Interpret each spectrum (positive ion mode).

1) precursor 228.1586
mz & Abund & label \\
84.0808 & 48 & C5H10N+ \\
86.0216 & 40 &  \\
86.0972 & 94 &  \\
95.0492 & 45 & C6H7O+ \\
103.0535 & 421 & C8H7+ \\
105.0323 & 46 & C7H5O+ \\
107.0498 & 58 &  \\
109.0639 & 36 &  \\
112.0756 & 437 & C6H10NO+ \\
113.0805 & 34 &  \\
131.0485 & 1000 &  \\
135.0441 & 213 &  \\
136.0732 & 115 &  \\
147.0450 & 38 &  \\
153.1014 & 114 &  \\
155.0485 & 33 &  \\
158.0960 & 47 & C11H12N+ \\
168.1368 & 55 & C10H18NO+ \\
175.0368 & 37 &  \\
182.1537 & 458 & C11H20NO+ \\
186.0916 & 68 &  \\
210.1475 & 161 & C12H20NO2+ \\
Annotation: Ion C12H22NO3+, likely [M+H]+ of C12H21NO3; structure open. Eluted at 4.2 min.

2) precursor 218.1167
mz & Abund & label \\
91.0539 & 140 & C7H7+ \\
105.0689 & 31 &  \\
119.0483 & 310 & C8H7O+ \\
120.0519 & 22 &  \\
131.0831 & 29 &  \\
144.0815 & 23 &  \\
145.0852 & 22 &  \\
146.0932 & 37 &  \\
147.0432 & 1000 & C9H7O2+ \\
148.0463 & 71 &  \\
149.0226 & 189 &  \\
158.0708 & 22 &  \\
160.1123 & 76 & C11H14N+ \\
161.0594 & 31 &  \\
164.1080 & 26 &  \\
174.0655 & 33 &  \\
216.1743 & 40 &  \\
218.1165 & 147 & C13H16NO2+ precursor \\
Annotation: Best ion formula, uncertain: C13H16NO2+. This spectrum alone may not be enough to confirm it. Eluted at 4.4 min.

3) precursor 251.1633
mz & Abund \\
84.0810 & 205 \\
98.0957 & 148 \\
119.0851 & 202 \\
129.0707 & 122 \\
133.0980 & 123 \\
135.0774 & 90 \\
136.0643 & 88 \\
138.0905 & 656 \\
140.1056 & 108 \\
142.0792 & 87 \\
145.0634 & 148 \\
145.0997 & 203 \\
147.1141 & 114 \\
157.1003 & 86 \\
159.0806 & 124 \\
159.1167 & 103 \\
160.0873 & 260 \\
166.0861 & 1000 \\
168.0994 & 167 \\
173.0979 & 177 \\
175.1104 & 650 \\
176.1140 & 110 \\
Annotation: Low-mass fragments fit 159.1167 C12H15+, 145.0997 C11H13+, 119.0851 C9H11+, 98.0957 C6H12N+, 84.0810 C5H10N+. Eluted at 4.0 min.

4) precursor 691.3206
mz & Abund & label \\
86.0964 & 50 & C5H12N+ \\
112.0746 & 51 & C6H10NO+ \\
135.0438 & 20 &  \\
149.0228 & 22 &  \\
151.0379 & 87 & C8H7O3+ \\
178.1221 & 31 &  \\
196.1324 & 1000 & C11H18NO2+ \\
197.1356 & 122 &  \\
215.0701 & 31 &  \\
243.0644 & 52 & C14H11O4+ \\
271.0587 & 23 &  \\
310.1425 & 27 &  \\
328.1534 & 479 & C19H22NO4+ \\
329.1560 & 104 &  \\
330.1688 & 172 & C19H24NO4+ \\
331.1703 & 29 &  \\
332.1845 & 146 & C19H26NO4+ \\
346.1641 & 418 & C19H24NO5+ \\
347.1664 & 90 &  \\
Annotation: Best ion formula, uncertain: C38H47N2O10+. This ion alone may not settle the call. Eluted at 4.7 min.

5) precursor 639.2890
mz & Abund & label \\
86.0963 & 56 & C5H12N+ \\
112.0748 & 37 &  \\
151.0388 & 36 &  \\
152.1067 & 28 &  \\
170.1165 & 489 & C9H16NO2+ \\
171.1196 & 53 &  \\
189.0538 & 69 & C11H9O3+ \\
217.0489 & 76 & C12H9O4+ \\
271.0588 & 54 & C15H11O5+ \\
274.1422 & 35 &  \\
301.0689 & 80 & C16H13O6+ \\
302.1375 & 1000 & C17H20NO4+ \\
303.1415 & 199 &  \\
304.1417 & 21 &  \\
320.1481 & 382 & C17H22NO5+ \\
321.1508 & 73 &  \\
Annotation: Best ion formula, uncertain: C34H43N2O10+. This ion alone may not settle the call. Eluted at 4.3 min.

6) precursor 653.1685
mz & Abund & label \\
103.0382 & 25 &  \\
127.0383 & 102 & C6H7O3+ \\
145.0489 & 47 & C6H9O4+ \\
271.0589 & 429 & C15H11O5+ \\
272.0631 & 65 &  \\
332.0511 & 35 &  \\
347.0750 & 1000 & C17H15O8+ \\
348.0780 & 198 &  \\
349.0802 & 26 &  \\
Annotation: Tentatively COc1cc(-c2oc3c(OC)c(O)cc(O)c3c(=O)c2OC2OC(COC(=O)CC(C)(O)CC(=O)O)C(O)C(O)C2O)ccc1O or a related isomer (C29H32O17, [M+H]+). Eluted at 4.2 min.

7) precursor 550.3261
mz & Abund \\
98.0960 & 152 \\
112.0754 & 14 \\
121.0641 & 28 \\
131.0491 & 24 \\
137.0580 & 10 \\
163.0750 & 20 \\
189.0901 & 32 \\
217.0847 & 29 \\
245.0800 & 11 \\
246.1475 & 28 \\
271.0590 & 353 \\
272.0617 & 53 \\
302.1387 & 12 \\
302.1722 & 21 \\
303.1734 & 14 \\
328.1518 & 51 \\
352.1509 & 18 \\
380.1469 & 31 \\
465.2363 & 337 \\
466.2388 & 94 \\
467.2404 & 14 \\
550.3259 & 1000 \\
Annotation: Low-mass fragments fit 98.0960 C6H12N+. Tentative formulas, best first: C32H44N3O5+ 0.20. Eluted at 4.3 min.

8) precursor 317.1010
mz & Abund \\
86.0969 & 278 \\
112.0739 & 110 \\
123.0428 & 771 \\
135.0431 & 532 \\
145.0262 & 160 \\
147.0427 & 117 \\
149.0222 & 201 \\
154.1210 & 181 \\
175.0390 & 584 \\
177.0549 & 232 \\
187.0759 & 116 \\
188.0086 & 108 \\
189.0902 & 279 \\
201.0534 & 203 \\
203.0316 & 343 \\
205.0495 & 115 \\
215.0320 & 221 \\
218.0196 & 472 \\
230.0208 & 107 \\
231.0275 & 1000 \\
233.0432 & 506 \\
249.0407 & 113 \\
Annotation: Low-mass fragments fit 86.0969 C5H12N+. Eluted at 4.7 min.

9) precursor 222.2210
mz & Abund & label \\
79.0548 & 104 & C6H7+ \\
81.0698 & 243 & C6H9+ \\
86.0960 & 111 & C5H12N+ \\
91.0541 & 50 & C7H7+ \\
93.0682 & 46 &  \\
95.0847 & 298 & C7H11+ \\
98.0959 & 139 & C6H12N+ \\
103.0548 & 36 &  \\
105.0696 & 52 & C8H9+ \\
109.0991 & 50 &  \\
112.0755 & 90 &  \\
120.0879 & 22 &  \\
122.0939 & 22 &  \\
132.0892 & 26 &  \\
133.1013 & 32 &  \\
135.1127 & 22 &  \\
137.1320 & 199 & C10H17+ \\
138.1379 & 24 &  \\
164.1069 & 57 &  \\
196.1705 & 71 &  \\
207.0924 & 29 &  \\
222.2206 & 1000 & C15H28N+ precursor \\
Annotation: Ion C15H28N+, likely [M+H]+ of C15H27N; structure open. Eluted at 4.6 min.

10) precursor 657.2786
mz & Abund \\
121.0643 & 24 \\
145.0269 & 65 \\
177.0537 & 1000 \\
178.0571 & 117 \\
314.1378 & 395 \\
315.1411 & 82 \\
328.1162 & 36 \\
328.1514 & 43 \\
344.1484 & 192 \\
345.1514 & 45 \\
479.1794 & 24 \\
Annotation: Tentative formulas, best first: C37H41N2O9+ 0.11. Eluted at 4.5 min.

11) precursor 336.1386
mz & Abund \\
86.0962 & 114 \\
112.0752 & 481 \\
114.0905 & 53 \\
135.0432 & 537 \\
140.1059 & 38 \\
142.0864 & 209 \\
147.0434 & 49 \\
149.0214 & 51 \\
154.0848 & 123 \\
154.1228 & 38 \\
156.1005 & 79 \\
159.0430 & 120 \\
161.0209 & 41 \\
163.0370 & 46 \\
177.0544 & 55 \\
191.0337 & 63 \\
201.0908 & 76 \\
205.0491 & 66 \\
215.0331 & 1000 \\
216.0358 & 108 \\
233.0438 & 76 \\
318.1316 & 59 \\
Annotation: Low-mass fragments fit 142.0864 C7H12NO2+, 112.0752 C6H10NO+, 86.0962 C5H12N+. Eluted at 4.5 min.

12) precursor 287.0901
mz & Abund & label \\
115.0535 & 288 & C9H7+ \\
131.0506 & 44 &  \\
135.0413 & 48 &  \\
143.0477 & 305 & C10H7O+ \\
145.0271 & 52 & C9H5O2+ \\
147.0425 & 155 & C9H7O2+ \\
157.0280 & 38 &  \\
159.0425 & 59 & C10H7O2+ \\
164.0709 & 48 &  \\
171.0442 & 239 & C11H7O2+ \\
173.0230 & 107 &  \\
173.0599 & 96 & C11H9O2+ \\
174.0285 & 48 &  \\
175.0371 & 51 &  \\
185.0209 & 33 &  \\
199.0369 & 73 &  \\
201.0179 & 114 &  \\
201.0535 & 1000 & C12H9O3+ \\
202.0586 & 93 &  \\
203.0322 & 505 & C11H7O4+ \\
204.0381 & 71 &  \\
212.1634 & 112 &  \\
Annotation: Best ion formula, uncertain: C16H15O5+. Eluted at 4.4 min.
Candidates for C16H14O5 [M+H]+, with the chance of each: Heraclenin, CC1(C)OC1COc1c2occc2cc2ccc(=O)oc12 7%; HY-N3480, C=C(C)C(O)COc1c2occc2cc2ccc(=O)oc12 6%; 9-methoxy-4-(prop-2-enoxymethyl)furo[3,2-g]chromen-7-one, C=CCOCc1c2ccoc2c(OC)c2oc(=O)ccc12 4%; none of these 83%

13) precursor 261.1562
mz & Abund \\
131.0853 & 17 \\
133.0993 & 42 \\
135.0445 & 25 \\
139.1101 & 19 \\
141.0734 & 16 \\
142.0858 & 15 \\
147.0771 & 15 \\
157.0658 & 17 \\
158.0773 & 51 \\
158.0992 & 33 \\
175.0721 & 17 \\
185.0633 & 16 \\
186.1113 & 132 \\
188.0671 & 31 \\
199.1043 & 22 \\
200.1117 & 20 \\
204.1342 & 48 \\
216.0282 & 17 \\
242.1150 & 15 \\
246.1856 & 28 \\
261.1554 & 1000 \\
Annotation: Composition C13H22N2NaO2+; not identified further. This ion alone may not settle the call. Eluted at 4.1 min.

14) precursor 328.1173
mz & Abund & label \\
112.0749 & 80 & C6H10NO+ \\
117.0330 & 207 & C8H5O+ \\
135.0429 & 396 &  \\
138.0904 & 60 & C8H12NO+ \\
145.0277 & 884 & C9H5O2+ \\
146.0302 & 88 &  \\
147.0439 & 164 & C9H7O2+ \\
149.0224 & 147 & C8H5O3+ \\
149.0592 & 206 & C9H9O2+ \\
157.0635 & 140 & C11H9O+ \\
164.1062 & 107 & C10H14NO+ \\
166.1220 & 172 &  \\
175.0382 & 136 & C10H7O3+ \\
177.0536 & 1000 & C10H9O3+ \\
178.0578 & 104 &  \\
185.0586 & 130 & C12H9O2+ \\
187.0762 & 116 &  \\
197.0593 & 82 & C13H9O2+ \\
201.0534 & 87 & C12H9O3+ \\
215.0692 & 158 & C13H11O3+ \\
225.0524 & 85 & C14H9O3+ \\
243.0640 & 79 & C14H11O4+ \\
Annotation: Ion C18H18NO5+, likely [M+H]+ of C18H17NO5; structure open. Eluted at 4.5 min.

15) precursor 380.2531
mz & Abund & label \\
86.0961 & 171 & C5H12N+ \\
112.0748 & 757 & C6H10NO+ \\
113.0783 & 42 &  \\
138.0904 & 65 & C8H12NO+ \\
142.0853 & 253 & C7H12NO2+ \\
154.0844 & 631 &  \\
155.0894 & 68 &  \\
166.0852 & 860 & C9H12NO2+ \\
167.0899 & 78 &  \\
182.0802 & 42 & C9H12NO3+ \\
194.0807 & 57 & C10H12NO3+ \\
201.0556 & 99 &  \\
210.0759 & 157 & C10H12NO4+ \\
221.1646 & 72 & C13H21N2O+ \\
239.1747 & 119 & C13H23N2O2+ \\
251.1747 & 136 & C14H23N2O2+ \\
267.1692 & 603 & C14H23N2O3+ \\
268.1712 & 71 &  \\
277.1533 & 1000 & C15H21N2O3+ \\
278.1565 & 146 &  \\
295.1643 & 378 & C15H23N2O4+ \\
296.1653 & 45 &  \\
Annotation: Best ion formula, uncertain: C20H34N3O4+. Eluted at 4.4 min.

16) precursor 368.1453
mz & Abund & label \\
86.0958 & 217 & C5H12N+ \\
95.0835 & 66 &  \\
112.0752 & 433 & C6H10NO+ \\
123.0440 & 188 & C7H7O2+ \\
125.0604 & 67 &  \\
135.0419 & 165 &  \\
143.0448 & 77 &  \\
149.0864 & 86 &  \\
151.0754 & 114 & C9H11O2+ \\
152.0692 & 64 & C8H10NO2+ \\
171.0450 & 155 &  \\
171.0789 & 95 & C12H11O+ \\
173.0574 & 116 & C9H10NaO2+ \\
188.1032 & 126 & C10H15NNaO+ \\
189.0896 & 226 & C12H13O2+ \\
201.0535 & 1000 & C12H9O3+ \\
217.0843 & 109 & C13H13O3+ \\
284.1258 & 120 &  \\
311.1385 & 129 &  \\
318.0942 & 95 &  \\
320.1850 & 178 &  \\
368.1461 & 481 & C19H23NNaO5+ precursor \\
Annotation: Best ion formula, uncertain: C19H23NNaO5+. Eluted at 4.7 min.

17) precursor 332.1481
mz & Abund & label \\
83.0477 & 63 &  \\
98.0595 & 298 & C5H8NO+ \\
111.0437 & 88 & C6H7O2+ \\
112.0765 & 112 &  \\
113.0816 & 98 &  \\
117.0326 & 87 & C8H5O+ \\
119.0483 & 64 & C8H7O+ \\
123.0431 & 200 & C7H7O2+ \\
135.0440 & 137 &  \\
137.0577 & 141 &  \\
145.0274 & 469 & C9H5O2+ \\
146.0329 & 64 &  \\
149.0590 & 103 & C9H9O2+ \\
151.0381 & 1000 & C8H7O3+ \\
152.0422 & 97 &  \\
154.1221 & 77 & C9H16NO+ \\
177.0540 & 582 & C10H9O3+ \\
178.0576 & 83 &  \\
182.1170 & 863 & C10H16NO2+ \\
183.1210 & 83 &  \\
201.0534 & 80 & C12H9O3+ \\
202.0576 & 87 &  \\
Annotation: Ion C18H22NO5+, likely [M+H]+ of C18H21NO5; structure open. Eluted at 4.2 min.

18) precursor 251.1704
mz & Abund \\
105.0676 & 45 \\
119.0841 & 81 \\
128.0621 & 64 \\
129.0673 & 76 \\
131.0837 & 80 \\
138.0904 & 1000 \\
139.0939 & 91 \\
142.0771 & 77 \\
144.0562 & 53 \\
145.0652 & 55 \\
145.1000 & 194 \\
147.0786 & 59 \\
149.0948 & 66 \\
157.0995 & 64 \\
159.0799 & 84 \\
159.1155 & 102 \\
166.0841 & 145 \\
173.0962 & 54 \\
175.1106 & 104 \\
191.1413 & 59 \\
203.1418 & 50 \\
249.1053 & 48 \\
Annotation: Not annotated. Eluted at 4.3 min.

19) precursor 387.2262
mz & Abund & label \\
84.0801 & 41 & C5H10N+ \\
112.0753 & 51 & C6H10NO+ \\
115.0532 & 49 & C9H7+ \\
135.0432 & 29 &  \\
143.0489 & 80 & C10H7O+ \\
149.0227 & 23 &  \\
159.0420 & 28 &  \\
167.1533 & 38 &  \\
171.0433 & 106 & C11H7O2+ \\
173.0579 & 42 & C11H9O2+ \\
201.0537 & 1000 & C12H9O3+ \\
202.0575 & 141 &  \\
257.1383 & 35 &  \\
260.1268 & 58 & C15H18NO3+ \\
286.1419 & 149 & C17H20NO3+ \\
302.2099 & 62 & C19H28NO2+ \\
387.2238 & 29 & C22H31N2O4+ precursor \\
Annotation: Ion C22H31N2O4+, likely [M+H]+ of C22H30N2O4; structure open. Eluted at 4.4 min.

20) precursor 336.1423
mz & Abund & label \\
86.0967 & 150 & C5H12N+ \\
112.0749 & 555 & C6H10NO+ \\
114.0905 & 64 & C6H12NO+ \\
131.0474 & 53 &  \\
133.0274 & 52 & C8H5O2+ \\
135.0432 & 893 &  \\
136.0472 & 79 &  \\
142.0854 & 244 & C7H12NO2+ \\
149.0212 & 83 &  \\
154.0854 & 126 & C8H12NO2+ \\
156.1006 & 92 & C8H14NO2+ \\
159.0419 & 181 &  \\
161.0235 & 70 & C9H5O3+ \\
163.0383 & 66 & C9H7O3+ \\
175.0386 & 67 & C10H7O3+ \\
177.0547 & 67 & C10H9O3+ \\
191.0330 & 69 & C10H7O4+ \\
201.0871 & 109 &  \\
205.0476 & 59 & C11H9O4+ \\
215.0329 & 1000 &  \\
216.0341 & 96 &  \\
233.0445 & 76 & C12H9O5+ \\
Annotation: Ion C17H22NO6+, likely [M+H]+ of C17H21NO6; structure open. Eluted at 4.5 min.

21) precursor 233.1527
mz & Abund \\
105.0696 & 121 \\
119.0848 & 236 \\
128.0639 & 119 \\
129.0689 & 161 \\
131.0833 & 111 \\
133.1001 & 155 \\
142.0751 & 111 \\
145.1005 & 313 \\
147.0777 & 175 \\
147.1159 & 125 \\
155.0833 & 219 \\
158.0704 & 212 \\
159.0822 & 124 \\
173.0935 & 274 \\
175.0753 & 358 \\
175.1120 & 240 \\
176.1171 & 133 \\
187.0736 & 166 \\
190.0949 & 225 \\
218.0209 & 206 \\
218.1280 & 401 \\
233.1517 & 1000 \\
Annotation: Composition C15H21O2+; not identified further. Eluted at 4.6 min.

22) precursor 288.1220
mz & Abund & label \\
98.0585 & 530 &  \\
99.0435 & 81 & C5H7O2+ \\
103.0519 & 81 &  \\
109.0992 & 89 &  \\
112.0730 & 90 &  \\
131.0488 & 297 & C9H7O+ \\
132.0532 & 60 &  \\
135.0388 & 67 &  \\
141.0309 & 66 &  \\
145.0633 & 75 & C10H9O+ \\
159.1131 & 65 &  \\
161.0581 & 221 & C10H9O2+ \\
163.0356 & 62 &  \\
164.0714 & 123 &  \\
189.0544 & 170 & C11H9O3+ \\
199.0382 & 1000 & C12H7O3+ \\
200.0425 & 83 &  \\
201.0527 & 88 & C12H9O3+ \\
212.1631 & 101 &  \\
242.1154 & 65 & C15H16NO2+ \\
270.1100 & 207 & C16H16NO3+ \\
286.1446 & 77 &  \\
Annotation: Ion C16H18NO4+, likely [M+H]+ of C16H17NO4; structure open. Eluted at 4.3 min.

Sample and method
Source given for the study: food metagenome
Instrument: maXis
Preparation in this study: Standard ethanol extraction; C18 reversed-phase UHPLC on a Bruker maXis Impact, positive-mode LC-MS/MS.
Study design: Untargeted metabolomics of diverse complex food samples, including condiments, sauces, spices and sweeteners, extracted with ethanol. The study is a survey of food chemistry with no designed group comparison.
Method: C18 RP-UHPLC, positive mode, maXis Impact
Extract: ethanol
Title: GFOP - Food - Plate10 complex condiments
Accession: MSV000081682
